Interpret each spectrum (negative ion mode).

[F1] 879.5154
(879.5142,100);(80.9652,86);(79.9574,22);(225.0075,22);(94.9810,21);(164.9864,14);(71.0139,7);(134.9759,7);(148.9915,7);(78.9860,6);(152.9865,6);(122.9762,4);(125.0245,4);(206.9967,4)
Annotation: Fragments: 225.0075 C6H9O7S-, 80.9652 HO3S-. Best ion formula, uncertain: C44H79O15S-. Confidence 0.63. Energy setting: 27.5.

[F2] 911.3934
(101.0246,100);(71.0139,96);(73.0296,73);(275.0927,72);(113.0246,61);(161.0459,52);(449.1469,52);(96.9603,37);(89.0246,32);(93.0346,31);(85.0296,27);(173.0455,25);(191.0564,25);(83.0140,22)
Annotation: Main product ions: 275.0927 C15H15O5-, 101.0246 C4H5O3-, 73.0296 C3H5O2-, 71.0139 C3H3O2-. Best ion formula, uncertain: C44H63O20-. Confidence 0.78. Energy setting: 27.5.
Chance of each structure for C22H32O10 [2M-H]-: CC1=CC(=O)CC(C)(C)C1C=CC(C)OC1OC(COC(=O)CC(=O)O)C(O)C(O)C1O (in silico): 0.18 | none of these: 0.82

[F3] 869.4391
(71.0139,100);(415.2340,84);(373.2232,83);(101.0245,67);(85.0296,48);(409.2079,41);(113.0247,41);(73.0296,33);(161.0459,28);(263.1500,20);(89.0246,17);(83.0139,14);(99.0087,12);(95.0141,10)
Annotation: Small ions: 113.0247 C5H5O3-, 101.0245 C4H5O3-, 85.0296 C4H5O2-, 73.0296 C3H5O2-, 71.0139 C3H3O2-. Energy setting: 27.5.

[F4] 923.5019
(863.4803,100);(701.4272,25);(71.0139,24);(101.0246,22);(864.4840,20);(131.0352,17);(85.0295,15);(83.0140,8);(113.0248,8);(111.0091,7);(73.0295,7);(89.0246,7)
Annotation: Assigned ions: 863.4803 C46H71O15-, 701.4272 C40H61O10-, 101.0246 C4H5O3-, 71.0139 C3H3O2-. C48H75O17-; most likely C46H72O15 as [M+CH3COO]-. No structure assigned. Confidence 0.74. Energy setting: 27.5.

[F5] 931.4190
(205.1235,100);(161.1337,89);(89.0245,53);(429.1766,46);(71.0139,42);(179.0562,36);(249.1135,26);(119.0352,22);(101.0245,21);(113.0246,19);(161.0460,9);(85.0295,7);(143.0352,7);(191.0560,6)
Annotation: Small ions: 161.1337 C12H17-, 119.0352 C4H7O4-, 101.0245 C4H5O3-, 89.0245 C3H5O3-, 71.0139 C3H3O2-. Energy setting: 27.5.

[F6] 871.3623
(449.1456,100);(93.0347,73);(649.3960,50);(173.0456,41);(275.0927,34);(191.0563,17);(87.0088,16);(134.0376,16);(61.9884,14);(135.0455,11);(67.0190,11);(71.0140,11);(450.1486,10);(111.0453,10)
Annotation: Small ions: 111.0453 C6H7O2-, 93.0347 C6H5O-, 87.0088 C3H3O3-, 71.0140 C3H3O2-, 67.0190 C4H3O-. Energy setting: 27.5.

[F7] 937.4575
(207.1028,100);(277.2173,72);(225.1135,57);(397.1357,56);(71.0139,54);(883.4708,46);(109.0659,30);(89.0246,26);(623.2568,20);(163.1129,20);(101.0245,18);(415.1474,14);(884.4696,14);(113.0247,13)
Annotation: Small ions: 163.1129 C11H15O-, 109.0659 C7H9O-, 101.0245 C4H5O3-, 89.0246 C3H5O3-, 71.0139 C3H3O2-. Energy setting: 27.5.

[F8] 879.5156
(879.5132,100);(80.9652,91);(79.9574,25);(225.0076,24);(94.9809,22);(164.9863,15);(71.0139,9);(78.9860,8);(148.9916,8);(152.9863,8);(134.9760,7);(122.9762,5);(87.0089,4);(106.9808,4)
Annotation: Best ion formula, uncertain: C44H79O15S-. Confidence 0.63. Energy setting: 27.5.

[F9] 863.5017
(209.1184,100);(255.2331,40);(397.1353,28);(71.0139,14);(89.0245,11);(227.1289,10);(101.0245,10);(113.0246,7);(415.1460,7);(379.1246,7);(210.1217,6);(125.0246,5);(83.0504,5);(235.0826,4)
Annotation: Assigned ions: 397.1353 C15H25O12-, 255.2331 C16H31O2-, 209.1184 C12H17O3-. Best ion formula, uncertain: C43H75O17-. Confidence 0.62. Energy setting: 27.5.

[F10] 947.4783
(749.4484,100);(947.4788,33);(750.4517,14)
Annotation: C47H76ClO17-; most likely C47H76O17 as [M+Cl]-. No structure assigned. Class: Prenol lipids. Confidence 0.78. Energy setting: 27.5.

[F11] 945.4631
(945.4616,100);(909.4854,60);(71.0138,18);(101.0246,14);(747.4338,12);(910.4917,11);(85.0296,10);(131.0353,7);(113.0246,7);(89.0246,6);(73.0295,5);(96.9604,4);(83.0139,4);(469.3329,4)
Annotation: Small ions: 131.0353 C5H7O4-, 113.0246 C5H5O3-, 101.0246 C4H5O3-, 85.0296 C4H5O2-, 71.0138 C3H3O2-. Energy setting: 27.5.

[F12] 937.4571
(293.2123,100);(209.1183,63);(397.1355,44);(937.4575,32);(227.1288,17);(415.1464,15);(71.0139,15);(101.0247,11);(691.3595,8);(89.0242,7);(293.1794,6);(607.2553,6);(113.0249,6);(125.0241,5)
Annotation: Small ions: 113.0249 C5H5O3-, 101.0247 C4H5O3-, 89.0242 C3H5O3-, 71.0139 C3H3O2-. Energy setting: 27.5.

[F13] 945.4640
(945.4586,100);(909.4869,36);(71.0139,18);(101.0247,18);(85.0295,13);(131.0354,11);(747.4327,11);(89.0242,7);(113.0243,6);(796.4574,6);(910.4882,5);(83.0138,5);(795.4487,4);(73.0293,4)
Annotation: Small ions: 131.0354 C5H7O4-, 101.0247 C4H5O3-, 89.0242 C3H5O3-, 85.0295 C4H5O2-, 71.0139 C3H3O2-. Energy setting: 27.5.

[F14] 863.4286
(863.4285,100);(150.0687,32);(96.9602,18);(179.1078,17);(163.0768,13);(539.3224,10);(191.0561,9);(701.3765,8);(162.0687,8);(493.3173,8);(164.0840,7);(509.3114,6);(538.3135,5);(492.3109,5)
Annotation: Precursor loses C6H10O5 to 701.3765, C12H20O10 to 539.3224. Energy setting: 27.5.

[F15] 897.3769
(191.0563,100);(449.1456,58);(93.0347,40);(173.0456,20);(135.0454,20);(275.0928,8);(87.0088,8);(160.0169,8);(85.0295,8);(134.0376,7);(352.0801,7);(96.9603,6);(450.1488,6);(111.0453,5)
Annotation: Small ions: 111.0453 C6H7O2-, 93.0347 C6H5O-, 87.0088 C3H3O3-, 85.0295 C4H5O2-. Energy setting: 27.5.

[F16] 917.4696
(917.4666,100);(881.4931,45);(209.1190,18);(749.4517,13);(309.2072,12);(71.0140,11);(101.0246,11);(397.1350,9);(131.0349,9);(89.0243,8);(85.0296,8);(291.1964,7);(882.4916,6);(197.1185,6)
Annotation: Precursor loses HCl to 881.4931. Small ions: 101.0246 C4H5O3-, 89.0243 C3H5O3-, 85.0296 C4H5O2-, 71.0140 C3H3O2-. Energy setting: 27.5.

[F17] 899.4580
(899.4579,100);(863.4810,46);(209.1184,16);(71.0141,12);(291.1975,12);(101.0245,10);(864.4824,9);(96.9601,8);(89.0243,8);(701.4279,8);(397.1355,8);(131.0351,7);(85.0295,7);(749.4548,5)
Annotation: Small ions: 131.0351 C5H7O4-, 101.0245 C4H5O3-, 89.0243 C3H5O3-, 85.0295 C4H5O2-, 71.0141 C3H3O2-. Energy setting: 27.5.

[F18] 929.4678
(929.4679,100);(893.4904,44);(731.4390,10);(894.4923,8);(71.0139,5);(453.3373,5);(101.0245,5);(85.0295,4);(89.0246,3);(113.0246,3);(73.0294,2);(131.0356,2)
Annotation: Small ions: 113.0246 C5H5O3-, 101.0245 C4H5O3-, 89.0246 C3H5O3-, 85.0295 C4H5O2-, 71.0139 C3H3O2-. Energy setting: 27.5.

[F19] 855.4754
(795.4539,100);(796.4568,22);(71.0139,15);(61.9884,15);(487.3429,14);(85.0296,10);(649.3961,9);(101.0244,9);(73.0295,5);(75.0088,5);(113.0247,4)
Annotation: Peaks explained: 795.4539 C42H67O14-, 71.0139 C3H3O2-. Best ion formula, uncertain: C44H71O16-. Confidence 0.81. Energy setting: 27.5.

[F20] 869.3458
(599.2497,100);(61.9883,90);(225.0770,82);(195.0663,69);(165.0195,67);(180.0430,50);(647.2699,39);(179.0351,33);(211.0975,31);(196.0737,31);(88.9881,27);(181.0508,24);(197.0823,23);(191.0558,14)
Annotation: No annotation. Energy setting: 27.5.

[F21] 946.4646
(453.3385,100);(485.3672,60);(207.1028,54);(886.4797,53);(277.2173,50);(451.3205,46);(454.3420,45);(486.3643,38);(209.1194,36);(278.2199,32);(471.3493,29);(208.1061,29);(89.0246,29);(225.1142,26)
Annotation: Small ions: 89.0246 C3H5O3-. Energy setting: 27.5.

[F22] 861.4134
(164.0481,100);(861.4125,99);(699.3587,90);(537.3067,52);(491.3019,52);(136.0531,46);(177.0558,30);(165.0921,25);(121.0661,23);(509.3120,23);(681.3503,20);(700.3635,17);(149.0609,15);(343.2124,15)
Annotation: Precursor loses C6H12O6 to 681.3503. Peaks explained: 537.3067 C29H45O9-, 491.3019 C28H43O7-, 177.0558 C10H9O3-, 165.0921 C10H13O2-. Best ion formula, uncertain: C41H65O19-. Confidence 0.78. Energy setting: 27.5.

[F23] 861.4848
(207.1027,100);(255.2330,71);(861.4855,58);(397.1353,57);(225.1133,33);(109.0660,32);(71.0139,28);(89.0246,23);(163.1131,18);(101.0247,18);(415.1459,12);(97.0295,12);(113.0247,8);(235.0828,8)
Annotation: Assigned ions: 397.1353 C15H25O12-, 255.2330 C16H31O2-, 225.1133 C12H17O4-, 207.1027 C12H15O3-. C43H73O17-; most likely C43H74O17 as [M-H]-. No structure assigned. Confidence 0.77. Energy setting: 27.5.

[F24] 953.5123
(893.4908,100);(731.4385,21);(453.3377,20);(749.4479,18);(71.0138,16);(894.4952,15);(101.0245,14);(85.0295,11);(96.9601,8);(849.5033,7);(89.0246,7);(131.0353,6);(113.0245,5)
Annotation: Precursor loses C2H4O2 to 893.4908. Small ions: 131.0353 C5H7O4-, 101.0245 C4H5O3-, 89.0246 C3H5O3-, 85.0295 C4H5O2-, 71.0138 C3H3O2-. Energy setting: 27.5.

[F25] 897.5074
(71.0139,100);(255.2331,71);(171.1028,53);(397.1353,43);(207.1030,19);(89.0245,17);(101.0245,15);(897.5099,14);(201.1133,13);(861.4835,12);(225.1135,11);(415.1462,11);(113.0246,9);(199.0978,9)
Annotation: Peaks explained: 397.1353 C15H25O12-, 255.2331 C16H31O2-, 171.1028 C9H15O3-, 71.0139 C3H3O2-. C43H77O19-; most likely C43H78O19 as [M-H]-. No structure assigned. Confidence 0.80. Energy setting: 27.5.

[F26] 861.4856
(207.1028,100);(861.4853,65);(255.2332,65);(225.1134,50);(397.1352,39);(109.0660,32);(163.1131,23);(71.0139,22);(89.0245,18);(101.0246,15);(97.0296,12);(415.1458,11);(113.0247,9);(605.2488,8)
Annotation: Fragments: 255.2332 C16H31O2-, 207.1028 C12H15O3-. C43H73O17-; most likely C43H74O17 as [M-H]-. No structure assigned. Confidence 0.77. Energy setting: 27.5.

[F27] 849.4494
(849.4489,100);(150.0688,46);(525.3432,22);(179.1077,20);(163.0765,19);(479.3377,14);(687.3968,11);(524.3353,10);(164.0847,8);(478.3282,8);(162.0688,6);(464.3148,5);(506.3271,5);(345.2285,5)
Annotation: Precursor loses C6H10O5 to 687.3968, C12H20O10 to 525.3432. Energy setting: 27.5.

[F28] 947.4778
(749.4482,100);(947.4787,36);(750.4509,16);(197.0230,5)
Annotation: C47H76ClO17-; most likely C47H76O17 as [M+Cl]-. No structure assigned. Class: Prenol lipids. Confidence 0.78. Energy setting: 27.5.

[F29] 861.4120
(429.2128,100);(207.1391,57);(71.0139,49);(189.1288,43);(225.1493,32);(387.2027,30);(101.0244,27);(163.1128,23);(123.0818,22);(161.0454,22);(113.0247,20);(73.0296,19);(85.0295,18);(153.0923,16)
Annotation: Small ions: 163.1128 C11H15O-, 123.0818 C8H11O-, 113.0247 C5H5O3-, 101.0244 C4H5O3-, 71.0139 C3H3O2-. Energy setting: 27.5.

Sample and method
Study organism: Ilex latifolia
Instrument: Q Exactive
Dataset: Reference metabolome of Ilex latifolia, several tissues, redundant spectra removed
